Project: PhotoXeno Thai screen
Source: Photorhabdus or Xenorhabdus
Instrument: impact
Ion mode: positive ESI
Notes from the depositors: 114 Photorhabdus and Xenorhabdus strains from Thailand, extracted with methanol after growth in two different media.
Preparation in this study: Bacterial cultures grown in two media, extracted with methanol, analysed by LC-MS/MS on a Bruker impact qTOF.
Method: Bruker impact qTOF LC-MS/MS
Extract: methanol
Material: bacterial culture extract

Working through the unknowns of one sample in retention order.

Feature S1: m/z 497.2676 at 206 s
230.1135 / 100; 155.0811 / 36 [C7H11N2O2+]; 127.0858 / 22 [C6H11N2O+]; 231.1164 / 9; 213.0867 / 7; 133.0600 / 5 [C4H9N2O3+]; 497.2718 / 4 [C22H37N6O7+ precursor]; 240.1703 / 4
-> [M+H]+ of C22H36N6O7; a weak lead is CCC(C)C(NC(=O)C1CCCN1C(=O)CN)C(=O)N1CCCC1C(=O)NC(CC(N)=O)C(=O)O or something close to it. Estimated probability 0.52.
Ranked candidates for C22H36N6O7 [M+H]+: CCC(C)C(NC(=O)C1CCCN1C(=O)CN)C(=O)N1CCCC1C(=O)NC(CC(N)=O)C(=O)O, p=30% | CC(C)CC(NC(=O)C1CCCN1C(=O)CN)C(=O)N1CCCC1C(=O)NC(CC(N)=O)C(=O)O (in silico), p=10% | something else, p=60%

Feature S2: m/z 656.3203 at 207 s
157.0969 / 100 [C7H13N2O2+]; 656.3242 / 81 [C28H46N7O11+ precursor]; 185.0920 / 66 [C8H13N2O3+]; 411.1870 / 39; 227.1029 / 31; 524.2705 / 30; 472.2397 / 20; 569.2924 / 20 [C25H41N6O9+]; 282.1457 / 13; 199.1069 / 12 [C9H15N2O3+]; 324.1560 / 10; 340.1881 / 10; 314.1707 / 10; 246.1442 / 9; 496.2775 / 8; 412.1912 / 8; 383.1920 / 7; 244.1287 / 7; 264.1340 / 7; 158.0994 / 7; 525.2737 / 7; 133.0598 / 6 [C4H9N2O3+]
-> [M+H]+ of C28H45N7O11; a weak lead is CCC(C)C(NC(=O)C(CCC(=O)O)NC(=O)C1CCCN1C(=O)C1CCCN1C(=O)C(N)CO)C(=O)NC(CC(N)=O)C(=O)O or something close to it. Likely class: Polypeptides. Estimated probability 0.51.
Ranked candidates for C28H45N7O11 [M+H]+: CCC(C)C(NC(=O)C(CCC(=O)O)NC(=O)C1CCCN1C(=O)C1CCCN1C(=O)C(N)CO)C(=O)NC(CC(N)=O)C(=O)O, p=28% | something else, p=72%

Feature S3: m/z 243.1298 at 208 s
120.0799 / 100; 197.1281 / 38 [C10H17N2O2+]; 129.0662 / 24 [C5H9N2O2+]; 103.0527 / 19 [C8H7+]; 228.1017 / 17; 130.0494 / 14 [C5H8NO3+]; 121.0833 / 12; 198.1306 / 11; 169.1335 / 10 [C9H17N2O+]; 96.0434 / 10 [C5H6NO+]; 110.0697 / 9; 113.0693 / 8 [C5H9N2O+]; 102.0533 / 8 [C4H8NO2+]; 141.1006 / 8 [C7H13N2O+]; 98.0594 / 7 [C5H8NO+]; 162.0551 / 7 [C9H8NO2+]; 96.0787 / 7 [C6H10N+]; 152.1059 / 6 [C9H14NO+]; 132.1020 / 6 [C6H14NO2+]; 105.0680 / 5 [C8H9+]; 129.0989 / 5; 98.0955 / 5 [C6H12N+]
-> Ion C11H19N2O4+, likely [M+H]+ of C11H18N2O4; structure open. A better scan would help confirm this. Estimated probability 0.74.
Ranked candidates for C11H18N2O4 [M+H]+: Pyroglutamylleucine, CC(C)CC(NC(=O)C1CCC(=O)N1)C(=O)O, p=9% | CC(C)CC1NC(=O)C(CCC(=O)O)NC1=O, p=4% | something else, p=87%

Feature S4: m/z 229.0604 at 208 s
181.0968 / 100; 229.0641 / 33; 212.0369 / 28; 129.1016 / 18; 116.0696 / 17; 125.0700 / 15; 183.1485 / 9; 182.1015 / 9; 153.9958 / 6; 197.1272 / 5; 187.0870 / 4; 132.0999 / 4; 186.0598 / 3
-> Candidate ion formulas, none certain: C9H13N2O3S+ (64% of fragment height). The first would be C9H12N2O3S as [M+H]+. Assuming C9H13N2O3S+: peaks explained: 212.0369 C9H10NO3S+, 181.0968 C9H13N2O2+, 153.9958 C6H4NO2S+, 129.1016 C6H13N2O+, 125.0700 C6H9N2O+, 116.0696 C5H10NO2+.

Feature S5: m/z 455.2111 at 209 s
215.1389 / 100 [C10H19N2O3+]; 129.1012 / 11 [C6H13N2O+]; 216.1414 / 10; 209.1275 / 10 [C11H17N2O2+]; 169.1338 / 9 [C9H17N2O+]; 102.0537 / 8 [C4H8NO2+]; 116.0695 / 8 [C5H10NO2+]; 181.1341 / 8 [C10H17N2O+]; 153.1379 / 7 [C9H17N2+]; 183.1488 / 6 [C10H19N2O+]; 213.0862 / 5 [C9H13N2O4+]; 167.0810 / 5 [C8H11N2O2+]; 195.0774 / 5; 229.1552 / 5; 338.1704 / 5 [C16H24N3O5+]
-> Ion C20H31N4O8+, likely [M+H]+ of C20H30N4O8; structure open. Estimated probability 0.89.
Ranked candidates for C20H30N4O8 [M+H]+: CC(C)C(NC(=O)C1CCCN1C(=O)C(CCC(=O)O)NC(=O)C1CCC(=O)N1)C(=O)O (in silico), p=16% | something else, p=84%

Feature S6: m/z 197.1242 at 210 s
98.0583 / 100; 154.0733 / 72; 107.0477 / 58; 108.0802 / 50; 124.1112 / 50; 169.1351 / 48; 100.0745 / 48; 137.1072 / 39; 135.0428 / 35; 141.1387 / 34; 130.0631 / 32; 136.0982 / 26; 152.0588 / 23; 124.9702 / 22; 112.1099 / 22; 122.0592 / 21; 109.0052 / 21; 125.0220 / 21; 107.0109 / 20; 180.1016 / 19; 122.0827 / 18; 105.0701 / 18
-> Fragments with one fitting formula: 141.1387 C8H17N2+, 112.1099 C7H14N+.

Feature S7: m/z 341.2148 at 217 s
341.2185 / 100 [C16H29N4O4+ precursor]; 169.1334 / 53 [C9H17N2O+]; 180.0766 / 46 [C8H10N3O2+]; 129.1012 / 33 [C6H13N2O+]; 285.1773 / 33 [C14H25N2O4+]; 244.1656 / 32 [C11H22N3O3+]; 226.1185 / 31 [C10H16N3O3+]; 197.1278 / 25 [C10H17N2O2+]; 211.1439 / 24 [C11H19N2O2+]; 116.0694 / 24 [C5H10NO2+]; 339.1669 / 23; 244.1302 / 14; 147.1116 / 12 [C6H15N2O2+]; 275.1715 / 12; 183.1483 / 12 [C10H19N2O+]; 156.0756 / 11 [C6H10N3O2+]; 201.1233 / 10 [C9H17N2O3+]; 339.1172 / 10; 227.1039 / 10; 120.0799 / 9; 309.1676 / 9; 110.0708 / 9 [C5H8N3+]
-> Ion C16H29N4O4+, likely [M+H]+ of C16H28N4O4; structure open. A better scan would help confirm this. Estimated probability 0.83.
Ranked candidates for C16H28N4O4 [M+H]+: Pro-Lys-Pro, NCCCCC(NC(=O)C1CCCN1)C(=O)N1CCCC1C(=O)O, p=36% | prolylprolyllysine, NCCCCC(NC(=O)C1CCCN1C(=O)C1CCCN1)C(=O)O, p=4% | something else, p=60%

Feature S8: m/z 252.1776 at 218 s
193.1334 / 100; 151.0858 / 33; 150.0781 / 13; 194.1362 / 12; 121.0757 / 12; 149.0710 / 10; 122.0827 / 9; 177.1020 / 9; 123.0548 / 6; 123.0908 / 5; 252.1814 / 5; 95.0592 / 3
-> Unknown.

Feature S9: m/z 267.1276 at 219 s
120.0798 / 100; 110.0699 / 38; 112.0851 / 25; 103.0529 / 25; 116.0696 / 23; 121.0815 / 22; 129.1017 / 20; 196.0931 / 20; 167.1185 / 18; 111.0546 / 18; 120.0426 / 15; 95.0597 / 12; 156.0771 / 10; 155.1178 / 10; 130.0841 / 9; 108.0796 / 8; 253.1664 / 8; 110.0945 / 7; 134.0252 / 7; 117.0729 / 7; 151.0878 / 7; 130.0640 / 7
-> Fragments with one fitting formula: 116.0696 C5H10NO2+.

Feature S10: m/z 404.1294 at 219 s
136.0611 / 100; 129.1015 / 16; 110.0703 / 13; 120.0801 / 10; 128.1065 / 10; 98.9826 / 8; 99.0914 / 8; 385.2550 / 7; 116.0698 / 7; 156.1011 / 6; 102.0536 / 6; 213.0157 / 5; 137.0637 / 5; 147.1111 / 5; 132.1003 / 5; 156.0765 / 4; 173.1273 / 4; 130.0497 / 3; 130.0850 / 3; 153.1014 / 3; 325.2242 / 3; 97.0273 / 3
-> Fragments with one fitting formula: 116.0698 C5H10NO2+, 102.0536 C4H8NO2+, 99.0914 C5H11N2+.

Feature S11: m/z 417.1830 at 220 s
152.0563 / 100; 185.1281 / 92 [C9H17N2O2+]; 129.1010 / 82 [C6H13N2O+]; 102.0535 / 78 [C4H8NO2+]; 265.1533 / 74 [C14H21N2O3+]; 116.0705 / 65 [C5H10NO2+]; 110.0701 / 61; 197.1283 / 43 [C10H17N2O2+]; 125.0701 / 42 [C6H9N2O+]; 159.0917 / 40 [C10H11N2+]; 157.1331 / 40 [C8H17N2O+]; 120.0790 / 39; 156.0771 / 35; 399.2703 / 34; 149.0220 / 33 [C8H5O3+]; 130.0494 / 32 [C5H8NO3+]; 229.1541 / 30 [C11H21N2O3+]; 303.0972 / 29 [C15H15N2O5+]; 206.1179 / 27 [C12H16NO2+]; 201.1233 / 25 [C9H17N2O3+]; 417.1832 / 25 [C18H29N2O9+ precursor]; 256.1438 / 24
-> Best ion formula, uncertain: C18H29N2O9+. A better scan would help confirm this. Estimated probability 0.74.

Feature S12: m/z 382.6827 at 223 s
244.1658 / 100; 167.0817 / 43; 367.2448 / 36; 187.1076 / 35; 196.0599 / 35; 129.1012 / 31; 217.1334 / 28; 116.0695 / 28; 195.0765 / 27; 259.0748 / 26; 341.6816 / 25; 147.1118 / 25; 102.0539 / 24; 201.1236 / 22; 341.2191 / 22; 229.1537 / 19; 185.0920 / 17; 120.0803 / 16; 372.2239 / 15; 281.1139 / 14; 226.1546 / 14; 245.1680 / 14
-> Fragments with one fitting formula: 116.0695 C5H10NO2+, 102.0539 C4H8NO2+.

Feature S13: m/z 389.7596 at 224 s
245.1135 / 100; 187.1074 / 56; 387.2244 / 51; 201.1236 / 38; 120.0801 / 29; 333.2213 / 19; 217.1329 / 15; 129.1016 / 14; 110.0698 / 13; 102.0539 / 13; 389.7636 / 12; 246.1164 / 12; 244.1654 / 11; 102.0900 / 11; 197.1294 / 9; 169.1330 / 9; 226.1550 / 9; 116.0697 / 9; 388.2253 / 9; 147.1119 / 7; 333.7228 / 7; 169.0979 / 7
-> Fragments with one fitting formula: 116.0697 C5H10NO2+, 102.0539 C4H8NO2+.

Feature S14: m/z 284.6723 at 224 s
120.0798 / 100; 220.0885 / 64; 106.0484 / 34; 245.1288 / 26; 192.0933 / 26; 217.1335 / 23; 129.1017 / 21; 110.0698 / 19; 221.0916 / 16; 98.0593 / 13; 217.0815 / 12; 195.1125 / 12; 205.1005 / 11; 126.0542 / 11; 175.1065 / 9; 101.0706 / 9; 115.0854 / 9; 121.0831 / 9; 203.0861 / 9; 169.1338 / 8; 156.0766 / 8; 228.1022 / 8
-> Unassigned.

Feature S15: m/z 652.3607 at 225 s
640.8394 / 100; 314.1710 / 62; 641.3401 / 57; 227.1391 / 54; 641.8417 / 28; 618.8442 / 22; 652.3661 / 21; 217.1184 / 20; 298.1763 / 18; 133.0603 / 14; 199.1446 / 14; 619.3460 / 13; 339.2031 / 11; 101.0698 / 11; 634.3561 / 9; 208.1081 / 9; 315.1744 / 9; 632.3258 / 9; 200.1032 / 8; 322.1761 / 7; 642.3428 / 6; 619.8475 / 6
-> Best ion formula, uncertain: C30H50N7O9+.

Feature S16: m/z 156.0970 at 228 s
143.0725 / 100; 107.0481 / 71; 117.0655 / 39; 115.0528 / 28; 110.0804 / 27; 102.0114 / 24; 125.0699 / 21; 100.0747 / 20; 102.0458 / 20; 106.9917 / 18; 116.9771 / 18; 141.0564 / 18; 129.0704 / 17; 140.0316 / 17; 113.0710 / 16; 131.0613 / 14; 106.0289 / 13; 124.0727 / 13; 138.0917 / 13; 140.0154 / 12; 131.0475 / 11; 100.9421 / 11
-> Unassigned.

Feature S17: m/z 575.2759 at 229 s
428.2144 / 100; 575.2818 / 80 [C27H39N6O8+ precursor]; 217.1336 / 79 [C13H17N2O+]; 245.1283 / 71; 331.1614 / 64; 120.0800 / 60; 226.1187 / 29; 429.2169 / 19; 126.0539 / 12 [C6H8NO2+]; 218.1370 / 11; 234.1085 / 10; 217.0822 / 10; 332.1632 / 9; 246.1318 / 8; 98.0588 / 8 [C5H8NO+]; 198.1236 / 8 [C9H16N3O2+]; 470.2393 / 7 [C24H32N5O5+]; 216.0984 / 7; 323.1717 / 6; 314.1345 / 6; 195.1124 / 5 [C10H15N2O2+]; 121.0828 / 5
-> Likely NC(=O)CCC(NC(=O)C1CCCN1C(=O)C1CCCN1C(=O)C(N)Cc1ccccc1)C(=O)NC(CO)C(=O)O or a close isomer (C27H38N6O8, [M+H]+). Likely class: Polypeptides. Estimated probability 0.76.
Ranked candidates for C27H38N6O8 [M+H]+: NC(=O)CCC(NC(=O)C1CCCN1C(=O)C1CCCN1C(=O)C(N)Cc1ccccc1)C(=O)NC(CO)C(=O)O, p=76% | something else, p=24%

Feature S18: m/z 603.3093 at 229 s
331.1614 / 100; 155.0804 / 25 [C7H11N2O2+]; 244.1299 / 21; 332.1631 / 20; 603.3162 / 14 [C29H43N6O8+ precursor]; 212.1033 / 13; 197.1283 / 10 [C10H17N2O2+]; 136.0752 / 10 [C8H10NO+]; 313.1497 / 6; 261.1231 / 5; 127.0857 / 5 [C6H11N2O+]; 129.1017 / 5 [C6H13N2O+]; 169.1325 / 5 [C9H17N2O+]; 147.0754 / 5 [C5H11N2O3+]; 216.0970 / 5 [C8H14N3O4+]; 333.1676 / 5; 601.3204 / 5; 245.1142 / 5; 227.1019 / 5; 245.1312 / 5; 233.1267 / 5 [C13H17N2O2+]; 326.1711 / 5
-> Ion C29H43N6O8+, likely [M+H]+ of C29H42N6O8; structure open. Estimated probability 0.89.
Ranked candidates for C29H42N6O8 [M+H]+: CC(C)C(N)C(=O)N1CCCC1C(=O)NC(Cc1ccc(O)cc1)C(=O)N1CCCC1C(=O)NC(CCC(N)=O)C(=O)O, p=43% | something else, p=57%

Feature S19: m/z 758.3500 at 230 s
758.3541 / 100 [C32H52N7O14+ precursor]; 157.0971 / 90 [C7H13N2O2+]; 185.0920 / 76 [C8H13N2O3+]; 411.1870 / 45; 524.2710 / 35; 227.1027 / 27; 574.2723 / 17; 282.1448 / 17; 671.3243 / 14 [C29H47N6O12+]; 340.1871 / 13; 525.2744 / 11; 324.1555 / 11; 496.2759 / 10; 348.1767 / 10; 199.1080 / 9 [C9H15N2O3+]; 264.1353 / 8; 235.0925 / 8; 158.1002 / 8; 412.1917 / 7; 639.2977 / 7; 383.1917 / 7; 314.1711 / 6
-> Best ion formula, uncertain: C32H52N7O14+. Estimated probability 0.68.

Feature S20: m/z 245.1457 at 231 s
120.0793 / 100; 130.0495 / 26 [C5H8NO3+]; 156.0802 / 25 [C11H10N+]; 110.0698 / 25; 103.0533 / 22 [C8H7+]; 130.0640 / 18 [C9H8N+]; 98.0580 / 16 [C5H8NO+]; 182.0861 / 14; 129.0698 / 14 [C10H9+]; 143.0715 / 11; 111.0887 / 10; 128.1072 / 10 [C7H14NO+]; 184.1120 / 10; 96.0435 / 8 [C5H6NO+]; 228.1020 / 8; 230.0493 / 7; 115.0857 / 6 [C5H11N2O+]; 121.0818 / 6; 144.0782 / 6 [C10H10N+]; 132.1019 / 6 [C6H14NO2+]; 183.0951 / 6; 147.1150 / 6
-> Best ion formula, uncertain: C11H21N2O4+. A better scan would help confirm this. Estimated probability 0.56.

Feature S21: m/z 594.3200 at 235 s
337.2236 / 100; 155.0809 / 96 [C7H11N2O2+]; 594.3236 / 87 [C27H44N7O8+ precursor]; 230.1135 / 80; 365.2182 / 66; 183.1492 / 57 [C10H19N2O+]; 252.1341 / 40; 338.2267 / 18; 240.1705 / 17; 366.2222 / 14; 127.0861 / 10 [C6H11N2O+]; 331.1610 / 9; 231.1162 / 9; 253.1373 / 7; 184.1519 / 7; 300.1556 / 6; 213.0867 / 6; 156.0829 / 6; 577.2966 / 5 [C27H41N6O8+]; 268.1651 / 4; 224.1397 / 4; 203.1022 / 4
-> [M+H]+ of C27H43N7O8; a weak lead is CCC(C)C(NC(=O)C1CCCN1C(=O)CNC(=O)C1CCCN1)C(=O)N1CCCC1C(=O)NC(CC(N)=O)C(=O)O or something close to it. Estimated probability 0.68.
Ranked candidates for C27H43N7O8 [M+H]+: CCC(C)C(NC(=O)C1CCCN1C(=O)CNC(=O)C1CCCN1)C(=O)N1CCCC1C(=O)NC(CC(N)=O)C(=O)O, p=68% | CC(C)CC(NC(=O)C1CCCN1C(=O)CNC(=O)C1CCCN1)C(=O)N1CCCC1C(=O)NC(CC(N)=O)C(=O)O (in silico), p=4% | something else, p=28%

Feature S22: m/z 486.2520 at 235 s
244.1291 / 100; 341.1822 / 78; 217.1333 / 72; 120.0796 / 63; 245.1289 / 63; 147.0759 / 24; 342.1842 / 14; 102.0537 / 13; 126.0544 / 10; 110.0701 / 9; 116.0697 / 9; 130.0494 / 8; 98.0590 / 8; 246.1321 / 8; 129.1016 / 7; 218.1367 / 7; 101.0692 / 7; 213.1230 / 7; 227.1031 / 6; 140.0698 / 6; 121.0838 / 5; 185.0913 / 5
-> Fragments with one fitting formula: 116.0697 C5H10NO2+, 102.0537 C4H8NO2+, 101.0692 C4H9N2O+.
